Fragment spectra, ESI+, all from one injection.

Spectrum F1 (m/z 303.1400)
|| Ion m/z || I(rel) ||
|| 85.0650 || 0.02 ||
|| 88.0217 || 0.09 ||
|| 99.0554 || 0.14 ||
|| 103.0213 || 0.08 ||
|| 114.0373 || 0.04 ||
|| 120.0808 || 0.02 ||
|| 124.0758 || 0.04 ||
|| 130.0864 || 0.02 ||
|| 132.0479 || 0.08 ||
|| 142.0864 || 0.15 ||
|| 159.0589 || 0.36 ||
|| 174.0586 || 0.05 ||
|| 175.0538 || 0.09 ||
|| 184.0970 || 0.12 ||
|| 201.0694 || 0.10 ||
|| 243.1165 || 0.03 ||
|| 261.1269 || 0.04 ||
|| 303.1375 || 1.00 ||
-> C13H23N2O4S+; most likely C13H22N2O4S as [M+H]+. No structure assigned. (p = 0.77). Retention time: 224 s.
Peak formulas, by exact mass: m/z 303.1375 precursor; m/z 261.1269 C11H21N2O3S+ (loss of C2H2O); m/z 243.1165 C11H19N2O2S+ (loss of C2H4O2); m/z 201.0694 C8H13N2O2S+; m/z 184.0970 C9H14NO3+; m/z 175.0538 C6H11N2O2S+; m/z 174.0586 C7H12NO2S+; m/z 159.0589 C6H11N2OS+; m/z 142.0864 C7H12NO2+; m/z 132.0479 C5H10NOS+; m/z 130.0864 C6H12NO2+; m/z 124.0758 C7H10NO+; m/z 120.0808 C8H10N+; m/z 114.0373 C5H8NS+; m/z 103.0213 C4H7OS+; m/z 99.0554 C4H7N2O+; m/z 88.0217 C3H6NS+; m/z 85.0650 C5H9O+

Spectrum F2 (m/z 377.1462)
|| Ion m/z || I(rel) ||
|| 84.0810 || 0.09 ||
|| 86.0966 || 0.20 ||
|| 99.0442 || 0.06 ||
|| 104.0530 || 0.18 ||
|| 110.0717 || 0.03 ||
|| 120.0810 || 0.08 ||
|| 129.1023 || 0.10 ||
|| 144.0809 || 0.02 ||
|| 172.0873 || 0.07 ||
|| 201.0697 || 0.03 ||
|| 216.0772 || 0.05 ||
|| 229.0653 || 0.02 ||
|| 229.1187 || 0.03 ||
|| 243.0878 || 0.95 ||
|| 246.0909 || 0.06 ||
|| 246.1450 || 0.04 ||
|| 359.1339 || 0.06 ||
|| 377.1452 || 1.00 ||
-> [M+H]+ of C17H20N4O6; best candidate, uncertain: Riboflavin, Cc1cc2nc3c(=O)[nH]c(=O)nc-3n(CC(O)C(O)C(O)CO)c2cc1C. Likely class: Pteridines and derivatives. (p = 0.63). Retention time: 224 s.
Peak formulas, by exact mass: m/z 377.1452 precursor; m/z 359.1339 C17H19N4O5+ (loss of H2O); m/z 243.0878 C12H11N4O2+; m/z 216.0772 C11H10N3O2+; m/z 172.0873 C10H10N3+; m/z 129.1023 C6H13N2O+; m/z 120.0810 C8H10N+; m/z 99.0442 C5H7O2+; m/z 86.0966 C5H12N+; m/z 84.0810 C5H10N+
Chance of each structure for C17H20N4O6 [M+H]+: Riboflavin, Cc1cc2nc3c(=O)[nH]c(=O)nc-3n(CC(O)C(O)C(O)CO)c2cc1C 0.63; Cc1cccc2c1nc1c(=O)n(C)c(=O)nc-1n2CC(O)C(O)C(O)CO 0.09; Cc1cc2nc(-c3nnco3)c(=O)n(CC(O)C(O)C(O)CO)c2cc1C 0.09; Cc1cc2nc3[nH]c(=O)n(CC(O)C(O)C(O)CO)c(=O)c3nc2cc1C 0.09; none of these 0.10

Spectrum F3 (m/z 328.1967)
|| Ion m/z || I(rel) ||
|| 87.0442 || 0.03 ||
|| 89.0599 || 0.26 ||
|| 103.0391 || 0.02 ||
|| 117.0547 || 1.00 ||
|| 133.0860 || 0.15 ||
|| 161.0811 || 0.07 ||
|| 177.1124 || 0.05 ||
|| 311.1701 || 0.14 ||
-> [M+NH4]+ of C13H26O8, probably COC(=O)COCCOCCOCCOCCOCCO. Likely class: Carboxylic acids and derivatives. (p = 0.73). Retention time: 224 s.
Peak formulas, by exact mass: m/z 311.1701 C13H27O8+ (loss of NH3); m/z 177.1124 C8H17O4+ from *CCOCCOCCOCCO; m/z 161.0811 C7H13O4+; m/z 133.0860 C6H13O3+ from *CCOCCOCCO; m/z 117.0547 C5H9O3+; m/z 89.0599 C4H9O2+ from *CCOCCO
Chance of each structure for C13H26O8 [M+NH4]+: COC(=O)COCCOCCOCCOCCOCCO 0.73; none of these 0.27

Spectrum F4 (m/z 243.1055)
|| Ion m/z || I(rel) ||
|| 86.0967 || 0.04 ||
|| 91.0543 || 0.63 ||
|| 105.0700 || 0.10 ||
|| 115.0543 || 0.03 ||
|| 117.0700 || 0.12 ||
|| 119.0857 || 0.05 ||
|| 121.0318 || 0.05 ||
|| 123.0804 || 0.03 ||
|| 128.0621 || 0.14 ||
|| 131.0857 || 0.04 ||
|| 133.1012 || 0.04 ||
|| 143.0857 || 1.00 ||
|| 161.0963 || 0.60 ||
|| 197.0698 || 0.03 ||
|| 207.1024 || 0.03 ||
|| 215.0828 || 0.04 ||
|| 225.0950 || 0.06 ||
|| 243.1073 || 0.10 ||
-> C12H19O3S+; most likely C12H18O3S as [M+H]+. No structure assigned. (p = 0.86). Retention time: 227 s.
Peak formulas, by exact mass: m/z 243.1073 precursor; m/z 225.0950 C12H17O2S+ (loss of H2O); m/z 161.0963 C11H13O+ (loss of CH6O2S); m/z 143.0857 C11H11+; m/z 131.0857 C10H11+; m/z 128.0621 C10H8+•; m/z 121.0318 C4H9O2S+; m/z 119.0857 C9H11+; m/z 117.0700 C9H9+; m/z 105.0700 C8H9+; m/z 91.0543 C7H7+

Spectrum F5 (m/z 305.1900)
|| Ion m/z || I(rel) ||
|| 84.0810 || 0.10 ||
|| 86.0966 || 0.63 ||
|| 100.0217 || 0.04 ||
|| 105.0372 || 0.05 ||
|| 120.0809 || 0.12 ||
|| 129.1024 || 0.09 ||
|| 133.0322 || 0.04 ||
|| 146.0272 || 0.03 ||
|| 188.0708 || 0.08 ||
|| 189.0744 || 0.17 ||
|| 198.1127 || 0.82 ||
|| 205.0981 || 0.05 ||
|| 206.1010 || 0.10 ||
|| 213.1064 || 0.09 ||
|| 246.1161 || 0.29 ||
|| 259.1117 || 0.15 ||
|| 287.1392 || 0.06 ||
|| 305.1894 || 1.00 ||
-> Losses from the precursor: C3H9N to 246.1161. Low-mass fragments fit 129.1024 C6H13N2O+, 86.0966 C5H12N+, 84.0810 C5H10N+. Possible markers: 86.0966 (leucine or isoleucine immonium). Retention time: 228 s.

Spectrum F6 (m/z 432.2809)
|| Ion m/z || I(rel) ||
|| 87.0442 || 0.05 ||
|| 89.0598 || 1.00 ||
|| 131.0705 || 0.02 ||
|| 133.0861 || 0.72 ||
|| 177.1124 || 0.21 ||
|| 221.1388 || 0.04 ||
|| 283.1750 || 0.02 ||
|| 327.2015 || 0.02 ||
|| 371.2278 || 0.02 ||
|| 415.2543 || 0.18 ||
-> [M+NH4]+ of C18H38O10, probably Nonaethylene glycol, OCCOCCOCCOCCOCCOCCOCCOCCOCCO. Likely class: Organooxygen compounds. (p = 0.88). Retention time: 230 s.
Peak formulas, by exact mass: m/z 415.2543 C18H39O10+ (loss of NH3); m/z 177.1124 C8H17O4+ from *CCOCCOCCOCCO; m/z 133.0861 C6H13O3+ from *CCOCCOCCO; m/z 89.0598 C4H9O2+ from *CCOCCO; m/z 87.0442 C4H7O2+
Chance of each structure for C18H38O10 [M+NH4]+: Nonaethylene glycol, OCCOCCOCCOCCOCCOCCOCCOCCOCCO 0.88; none of these 0.12

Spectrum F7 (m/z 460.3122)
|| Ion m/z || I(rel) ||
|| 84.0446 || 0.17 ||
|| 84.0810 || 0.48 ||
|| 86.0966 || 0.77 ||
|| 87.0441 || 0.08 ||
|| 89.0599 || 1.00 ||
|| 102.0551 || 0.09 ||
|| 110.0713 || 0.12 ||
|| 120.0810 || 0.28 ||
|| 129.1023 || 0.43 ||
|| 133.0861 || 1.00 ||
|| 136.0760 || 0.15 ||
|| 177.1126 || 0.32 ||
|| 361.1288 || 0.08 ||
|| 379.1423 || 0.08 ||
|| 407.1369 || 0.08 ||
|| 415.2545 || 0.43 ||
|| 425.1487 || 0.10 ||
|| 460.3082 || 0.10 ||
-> Best ion formula, uncertain: C20H46NO10+. (p = 0.65). Retention time: 231 s.
Peak formulas, by exact mass: m/z 460.3082 precursor; m/z 415.2545 C18H39O10+ (loss of C2H7N); m/z 177.1126 C8H17O4+; m/z 133.0861 C6H13O3+; m/z 89.0599 C4H9O2+; m/z 87.0441 C4H7O2+

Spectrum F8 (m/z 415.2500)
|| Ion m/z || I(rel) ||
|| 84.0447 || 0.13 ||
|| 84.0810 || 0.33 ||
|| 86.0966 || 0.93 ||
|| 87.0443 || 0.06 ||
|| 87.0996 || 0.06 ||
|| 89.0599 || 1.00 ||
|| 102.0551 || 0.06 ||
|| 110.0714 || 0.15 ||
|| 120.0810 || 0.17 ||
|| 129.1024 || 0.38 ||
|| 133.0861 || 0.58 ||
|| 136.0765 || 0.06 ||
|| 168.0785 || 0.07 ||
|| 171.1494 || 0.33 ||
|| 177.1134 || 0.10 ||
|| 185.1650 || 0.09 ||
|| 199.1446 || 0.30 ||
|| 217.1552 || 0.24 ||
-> Low-mass fragments fit 171.1494 C9H19N2O+, 136.0765 C8H10NO+, 133.0861 C6H13O3+, 129.1024 C6H13N2O+, 120.0810 C8H10N+, 110.0714 C5H8N3+, 102.0551 C4H8NO2+, 89.0599 C4H9O2+, 87.0443 C4H7O2+, 86.0966 C5H12N+, 84.0810 C5H10N+, 84.0447 C4H6NO+. Possible markers: 133.0861 (polyethylene glycol unit), 120.0810 (phenylalanine immonium), 110.0714 (histidine immonium). Retention time: 231 s.

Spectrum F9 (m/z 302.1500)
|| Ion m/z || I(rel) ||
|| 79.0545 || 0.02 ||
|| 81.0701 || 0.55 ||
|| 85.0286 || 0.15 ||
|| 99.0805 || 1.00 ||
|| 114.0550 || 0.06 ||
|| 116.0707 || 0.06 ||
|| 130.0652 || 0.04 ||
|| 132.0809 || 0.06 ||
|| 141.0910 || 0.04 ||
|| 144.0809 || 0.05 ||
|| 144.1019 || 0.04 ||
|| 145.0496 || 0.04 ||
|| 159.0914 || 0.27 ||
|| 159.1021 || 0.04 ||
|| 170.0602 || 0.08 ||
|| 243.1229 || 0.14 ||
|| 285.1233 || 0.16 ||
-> [M+H]+ of C16H19N3O3; probably trp-pro, NC(Cc1c[nH]c2ccccc12)C(=O)N1CCCC1C(=O)O or a near isomer. Likely class: Carboxylic acids and derivatives. (p = 0.83). Retention time: 231 s.
Peak formulas, by exact mass: m/z 285.1233 C16H17N2O3+ (loss of NH3); m/z 170.0602 C11H8NO+; m/z 159.1021 C8H15O3+; m/z 159.0914 C10H11N2+; m/z 144.1019 C7H14NO2+; m/z 144.0809 C10H10N+; m/z 141.0910 C8H13O2+; m/z 132.0809 C9H10N+; m/z 116.0707 C5H10NO2+; m/z 114.0550 C5H8NO2+; m/z 99.0805 C6H11O+; m/z 85.0286 C4H5O2+; m/z 81.0701 C6H9+
Chance of each structure for C16H19N3O3 [M+H]+: trp-pro, NC(Cc1c[nH]c2ccccc12)C(=O)N1CCCC1C(=O)O 0.38; none of these 0.62

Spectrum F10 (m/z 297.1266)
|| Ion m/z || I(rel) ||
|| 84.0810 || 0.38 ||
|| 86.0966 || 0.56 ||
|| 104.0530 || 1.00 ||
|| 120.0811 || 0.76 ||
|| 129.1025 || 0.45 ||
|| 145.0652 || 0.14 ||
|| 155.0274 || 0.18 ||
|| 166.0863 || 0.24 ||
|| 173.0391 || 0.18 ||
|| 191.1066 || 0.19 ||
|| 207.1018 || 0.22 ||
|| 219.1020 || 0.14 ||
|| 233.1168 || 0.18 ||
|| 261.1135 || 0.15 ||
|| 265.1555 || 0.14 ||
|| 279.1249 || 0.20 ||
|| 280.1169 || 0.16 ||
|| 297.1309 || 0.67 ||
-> Low-mass fragments fit 129.1025 C6H13N2O+, 120.0811 C8H10N+, 86.0966 C5H12N+, 84.0810 C5H10N+. Possible markers: 120.0811 (phenylalanine immonium), 86.0966 (leucine or isoleucine immonium), 84.0810 (lysine or pipecolate immonium). Formula candidates: C14H21N2O3S+ 0.43. Retention time: 232 s.

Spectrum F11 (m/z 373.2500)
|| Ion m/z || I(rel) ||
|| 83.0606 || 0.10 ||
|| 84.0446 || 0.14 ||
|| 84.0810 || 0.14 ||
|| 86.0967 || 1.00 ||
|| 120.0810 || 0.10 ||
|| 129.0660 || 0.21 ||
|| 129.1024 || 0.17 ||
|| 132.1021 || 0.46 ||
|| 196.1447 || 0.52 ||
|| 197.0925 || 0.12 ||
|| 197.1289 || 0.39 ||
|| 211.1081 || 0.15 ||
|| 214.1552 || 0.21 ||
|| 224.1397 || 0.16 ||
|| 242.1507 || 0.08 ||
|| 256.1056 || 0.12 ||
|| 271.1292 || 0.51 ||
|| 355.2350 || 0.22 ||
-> Low-mass fragments fit 132.1021 C6H14NO2+, 129.1024 C6H13N2O+, 129.0660 C5H9N2O2+, 120.0810 C8H10N+, 86.0967 C5H12N+, 84.0810 C5H10N+, 84.0446 C4H6NO+, 83.0606 C4H7N2+. Possible markers: 86.0967 (leucine or isoleucine immonium). Retention time: 233 s.

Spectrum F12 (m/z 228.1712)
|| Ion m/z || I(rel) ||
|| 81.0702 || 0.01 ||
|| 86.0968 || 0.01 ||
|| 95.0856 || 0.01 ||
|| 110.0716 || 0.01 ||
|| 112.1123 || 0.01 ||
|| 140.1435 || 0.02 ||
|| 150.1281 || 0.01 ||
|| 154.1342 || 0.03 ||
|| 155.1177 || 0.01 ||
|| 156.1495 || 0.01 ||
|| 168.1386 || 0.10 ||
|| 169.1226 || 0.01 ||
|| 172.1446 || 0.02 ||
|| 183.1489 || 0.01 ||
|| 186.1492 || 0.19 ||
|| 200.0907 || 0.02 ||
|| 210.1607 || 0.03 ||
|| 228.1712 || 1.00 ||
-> C11H22N3O2+; most likely C11H21N3O2 as [M+H]+. No structure assigned. (p = 0.85). Retention time: 234 s.
Peak formulas, by exact mass: m/z 228.1712 precursor; m/z 210.1607 C11H20N3O+ (loss of H2O); m/z 186.1492 C10H20NO2+ (loss of CH2N2); m/z 183.1489 C10H19N2O+ (loss of CH3NO); m/z 172.1446 C8H18N3O+ (loss of C3H4O); m/z 169.1226 C10H17O2+ (loss of CH5N3); m/z 168.1386 C10H18NO+ (loss of CH4N2O); m/z 154.1342 C8H16N3+ (loss of C3H6O2); m/z 150.1281 C10H16N+ (loss of CH6N2O2); m/z 140.1435 C9H18N+ (loss of C2H4N2O2); m/z 112.1123 C7H14N+; m/z 110.0716 C5H8N3+

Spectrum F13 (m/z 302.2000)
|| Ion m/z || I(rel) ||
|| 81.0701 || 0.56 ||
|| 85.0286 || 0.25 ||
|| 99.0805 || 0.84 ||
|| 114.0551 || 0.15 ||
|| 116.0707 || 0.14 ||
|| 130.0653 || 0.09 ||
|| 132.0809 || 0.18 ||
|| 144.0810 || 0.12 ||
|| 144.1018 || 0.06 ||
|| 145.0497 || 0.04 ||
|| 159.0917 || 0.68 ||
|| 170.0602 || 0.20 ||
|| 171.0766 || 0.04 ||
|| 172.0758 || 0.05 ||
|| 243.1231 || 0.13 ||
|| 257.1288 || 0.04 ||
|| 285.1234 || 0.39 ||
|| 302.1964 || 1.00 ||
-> Low-mass fragments fit 99.0805 C6H11O+, 85.0286 C4H5O2+, 81.0701 C6H9+. Retention time: 235 s.

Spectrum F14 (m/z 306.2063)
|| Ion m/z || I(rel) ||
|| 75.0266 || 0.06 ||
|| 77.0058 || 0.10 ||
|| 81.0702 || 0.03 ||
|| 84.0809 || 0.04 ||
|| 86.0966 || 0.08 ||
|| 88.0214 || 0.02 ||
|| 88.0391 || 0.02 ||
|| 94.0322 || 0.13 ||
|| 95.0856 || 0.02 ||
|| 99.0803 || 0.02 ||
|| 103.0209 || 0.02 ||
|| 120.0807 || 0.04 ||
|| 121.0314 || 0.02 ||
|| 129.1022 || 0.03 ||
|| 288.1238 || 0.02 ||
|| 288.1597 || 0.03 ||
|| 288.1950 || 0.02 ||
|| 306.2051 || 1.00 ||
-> Best ion formula, uncertain: C18H28NO3+. Retention time: 238 s.

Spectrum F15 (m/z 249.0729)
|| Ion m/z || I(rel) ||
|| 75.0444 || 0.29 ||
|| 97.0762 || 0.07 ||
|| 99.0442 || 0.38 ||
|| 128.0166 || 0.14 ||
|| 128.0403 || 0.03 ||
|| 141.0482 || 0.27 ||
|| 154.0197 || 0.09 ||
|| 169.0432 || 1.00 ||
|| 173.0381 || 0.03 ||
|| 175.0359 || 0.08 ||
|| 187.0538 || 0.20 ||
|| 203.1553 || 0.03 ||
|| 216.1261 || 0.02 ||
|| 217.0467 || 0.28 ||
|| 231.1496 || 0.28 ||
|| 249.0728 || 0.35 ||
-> Losses from the precursor: CH4O to 217.0467. Low-mass fragments fit 99.0442 C5H7O2+, 97.0762 C5H9N2+, 75.0444 C3H7O2+. Formula candidates: C9H17N2O2S2+ 0.49. Retention time: 240 s.

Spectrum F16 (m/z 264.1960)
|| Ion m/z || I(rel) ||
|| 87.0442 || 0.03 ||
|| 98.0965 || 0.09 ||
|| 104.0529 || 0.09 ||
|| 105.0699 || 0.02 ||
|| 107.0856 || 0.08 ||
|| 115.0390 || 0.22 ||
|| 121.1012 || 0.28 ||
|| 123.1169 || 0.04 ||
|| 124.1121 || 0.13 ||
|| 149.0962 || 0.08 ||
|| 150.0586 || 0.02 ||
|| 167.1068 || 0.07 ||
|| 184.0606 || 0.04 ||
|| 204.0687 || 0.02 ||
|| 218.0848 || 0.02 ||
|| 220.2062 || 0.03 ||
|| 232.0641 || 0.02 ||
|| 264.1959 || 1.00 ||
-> C16H26NO2+; most likely C16H25NO2 as [M+H]+. No structure assigned. (p = 0.77). Retention time: 241 s.
Peak formulas, by exact mass: m/z 264.1959 precursor; m/z 220.2062 C15H26N+ (loss of CO2); m/z 167.1068 C10H15O2+ (loss of C6H11N); m/z 149.0962 C10H13O+; m/z 124.1121 C8H14N+; m/z 123.1169 C9H15+; m/z 121.1012 C9H13+; m/z 107.0856 C8H11+; m/z 105.0699 C8H9+; m/z 98.0965 C6H12N+; m/z 87.0442 C4H7O2+

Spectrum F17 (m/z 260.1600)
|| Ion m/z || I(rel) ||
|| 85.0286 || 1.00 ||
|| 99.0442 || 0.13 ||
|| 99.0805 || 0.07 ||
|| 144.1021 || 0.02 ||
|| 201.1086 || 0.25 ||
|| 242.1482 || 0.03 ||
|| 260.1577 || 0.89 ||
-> Low-mass fragments fit 99.0805 C6H11O+, 99.0442 C5H7O2+, 85.0286 C4H5O2+. Retention time: 242 s.

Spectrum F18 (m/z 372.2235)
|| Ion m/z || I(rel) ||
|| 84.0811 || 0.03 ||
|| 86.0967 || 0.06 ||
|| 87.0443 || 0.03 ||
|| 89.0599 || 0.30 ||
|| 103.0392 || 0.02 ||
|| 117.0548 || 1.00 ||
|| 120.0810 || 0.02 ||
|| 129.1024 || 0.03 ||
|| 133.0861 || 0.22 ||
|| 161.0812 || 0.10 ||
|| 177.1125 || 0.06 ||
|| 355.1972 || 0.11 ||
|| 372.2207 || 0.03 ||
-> [M+NH4]+ of C15H30O9, probably COC(=O)COCCOCCOCCOCCOCCOCCO. (p = 0.73). Retention time: 244 s.
Peak formulas, by exact mass: m/z 372.2207 precursor; m/z 355.1972 C15H31O9+ (loss of NH3); m/z 177.1125 C8H17O4+ from *CCOCCOCCOCCO; m/z 161.0812 C7H13O4+; m/z 133.0861 C6H13O3+ from *CCOCCOCCO; m/z 117.0548 C5H9O3+; m/z 89.0599 C4H9O2+ from *CCOCCO
Chance of each structure for C15H30O9 [M+NH4]+: COC(=O)COCCOCCOCCOCCOCCOCCO 0.73; O=C(O)CCOCCOCCOCCOCCOCCOCCO 0.05; none of these 0.22

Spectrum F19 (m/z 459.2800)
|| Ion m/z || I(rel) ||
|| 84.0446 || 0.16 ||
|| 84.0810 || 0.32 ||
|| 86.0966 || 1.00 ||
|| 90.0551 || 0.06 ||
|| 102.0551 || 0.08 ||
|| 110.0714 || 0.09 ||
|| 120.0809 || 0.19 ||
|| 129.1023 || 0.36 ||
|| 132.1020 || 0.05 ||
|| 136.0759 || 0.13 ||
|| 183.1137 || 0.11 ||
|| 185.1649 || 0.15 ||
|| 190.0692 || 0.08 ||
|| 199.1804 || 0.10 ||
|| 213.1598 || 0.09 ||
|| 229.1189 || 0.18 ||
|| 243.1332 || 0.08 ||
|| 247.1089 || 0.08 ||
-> Low-mass fragments fit 136.0759 C8H10NO+, 132.1020 C6H14NO2+, 129.1023 C6H13N2O+, 120.0809 C8H10N+, 110.0714 C5H8N3+, 102.0551 C4H8NO2+, 90.0551 C3H8NO2+, 86.0966 C5H12N+, 84.0810 C5H10N+, 84.0446 C4H6NO+. Possible markers: 120.0809 (phenylalanine immonium), 86.0966 (leucine or isoleucine immonium), 84.0810 (lysine or pipecolate immonium). Retention time: 247 s.

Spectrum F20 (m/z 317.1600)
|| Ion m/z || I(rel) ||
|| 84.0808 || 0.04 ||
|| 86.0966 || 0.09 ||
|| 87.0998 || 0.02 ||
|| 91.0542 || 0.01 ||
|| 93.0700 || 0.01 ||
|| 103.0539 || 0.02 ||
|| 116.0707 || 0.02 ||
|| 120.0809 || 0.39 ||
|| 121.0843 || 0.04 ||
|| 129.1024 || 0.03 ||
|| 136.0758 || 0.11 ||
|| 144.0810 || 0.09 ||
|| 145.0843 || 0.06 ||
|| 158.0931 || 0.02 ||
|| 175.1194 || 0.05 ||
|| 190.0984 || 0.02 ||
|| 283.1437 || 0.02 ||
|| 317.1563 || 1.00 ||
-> Low-mass fragments fit 144.0810 C10H10N+, 136.0758 C8H10NO+, 129.1024 C6H13N2O+, 120.0809 C8H10N+, 86.0966 C5H12N+, 84.0808 C5H10N+. Possible markers: 136.0758 (tyrosine immonium), 120.0809 (phenylalanine immonium), 86.0966 (leucine or isoleucine immonium). Retention time: 248 s.

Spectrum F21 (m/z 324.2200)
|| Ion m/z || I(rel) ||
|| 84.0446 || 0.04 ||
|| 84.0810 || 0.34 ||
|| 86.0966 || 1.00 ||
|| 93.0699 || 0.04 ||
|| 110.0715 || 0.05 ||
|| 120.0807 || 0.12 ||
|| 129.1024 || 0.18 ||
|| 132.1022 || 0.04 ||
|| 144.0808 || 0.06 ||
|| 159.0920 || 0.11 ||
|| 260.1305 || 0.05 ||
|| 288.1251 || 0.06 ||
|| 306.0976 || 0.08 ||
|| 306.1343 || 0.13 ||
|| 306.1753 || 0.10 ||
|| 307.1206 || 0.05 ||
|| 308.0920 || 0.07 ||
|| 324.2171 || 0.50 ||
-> Low-mass fragments fit 159.0920 C10H11N2+, 120.0807 C8H10N+, 86.0966 C5H12N+, 84.0810 C5H10N+. Possible markers: 86.0966 (leucine or isoleucine immonium), 84.0810 (lysine or pipecolate immonium). Retention time: 248 s.

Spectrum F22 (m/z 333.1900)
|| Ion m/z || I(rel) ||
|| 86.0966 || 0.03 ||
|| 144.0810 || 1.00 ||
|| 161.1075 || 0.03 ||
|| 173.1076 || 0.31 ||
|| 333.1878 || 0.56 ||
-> Best ion formula, uncertain: C14H30NaO7+. This ion alone may not settle the call. Much of the strong signal is not assigned to this ion. Retention time: 249 s.

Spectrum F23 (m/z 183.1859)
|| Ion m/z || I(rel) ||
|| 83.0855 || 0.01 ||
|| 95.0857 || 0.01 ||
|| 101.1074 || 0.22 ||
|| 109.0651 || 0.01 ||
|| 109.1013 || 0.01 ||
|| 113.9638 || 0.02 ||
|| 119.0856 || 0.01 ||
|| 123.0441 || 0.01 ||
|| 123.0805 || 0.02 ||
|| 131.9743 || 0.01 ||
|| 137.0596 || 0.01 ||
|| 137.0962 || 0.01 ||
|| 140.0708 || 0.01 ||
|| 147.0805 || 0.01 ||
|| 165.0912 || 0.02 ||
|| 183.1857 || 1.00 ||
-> C11H23N2+; most likely C11H22N2 as [M+H]+. No structure assigned. (p = 0.88). Retention time: 249 s.
Peak formulas, by exact mass: m/z 183.1857 precursor; m/z 101.1074 C5H13N2+ (loss of C6H10); m/z 95.0857 C7H11+ (loss of C4H12N2); m/z 83.0855 C6H11+

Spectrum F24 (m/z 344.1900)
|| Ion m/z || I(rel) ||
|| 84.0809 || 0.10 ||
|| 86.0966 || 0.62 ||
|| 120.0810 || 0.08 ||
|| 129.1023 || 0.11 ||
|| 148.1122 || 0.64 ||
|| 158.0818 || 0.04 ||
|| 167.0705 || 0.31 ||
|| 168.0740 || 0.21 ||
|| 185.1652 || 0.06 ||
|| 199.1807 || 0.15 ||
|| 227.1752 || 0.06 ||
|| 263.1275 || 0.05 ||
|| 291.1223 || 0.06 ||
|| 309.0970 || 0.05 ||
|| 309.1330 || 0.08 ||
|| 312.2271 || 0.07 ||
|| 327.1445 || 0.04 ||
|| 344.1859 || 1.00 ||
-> Low-mass fragments fit 158.0818 C7H12NO3+, 148.1122 C10H14N+, 129.1023 C6H13N2O+, 120.0810 C8H10N+, 86.0966 C5H12N+, 84.0809 C5H10N+. Possible markers: 86.0966 (leucine or isoleucine immonium). Retention time: 252 s.

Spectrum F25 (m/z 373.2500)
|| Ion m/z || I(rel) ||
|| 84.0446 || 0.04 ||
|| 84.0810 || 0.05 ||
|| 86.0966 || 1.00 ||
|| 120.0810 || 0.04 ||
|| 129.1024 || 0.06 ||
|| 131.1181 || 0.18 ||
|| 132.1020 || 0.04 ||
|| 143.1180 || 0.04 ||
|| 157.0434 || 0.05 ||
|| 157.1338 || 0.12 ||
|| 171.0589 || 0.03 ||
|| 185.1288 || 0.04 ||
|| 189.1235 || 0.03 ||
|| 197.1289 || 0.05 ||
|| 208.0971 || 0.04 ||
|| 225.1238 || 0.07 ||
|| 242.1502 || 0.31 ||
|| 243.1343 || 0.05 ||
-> Low-mass fragments fit 157.1338 C8H17N2O+, 131.1181 C6H15N2O+, 129.1024 C6H13N2O+, 86.0966 C5H12N+. Possible markers: 86.0966 (leucine or isoleucine immonium). Retention time: 253 s.

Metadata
Source given for the study: environmental samples
MS platform: Q Exactive
Setting: coral reef, Moorea
Extract: solid-phase extraction (PPL)
Material: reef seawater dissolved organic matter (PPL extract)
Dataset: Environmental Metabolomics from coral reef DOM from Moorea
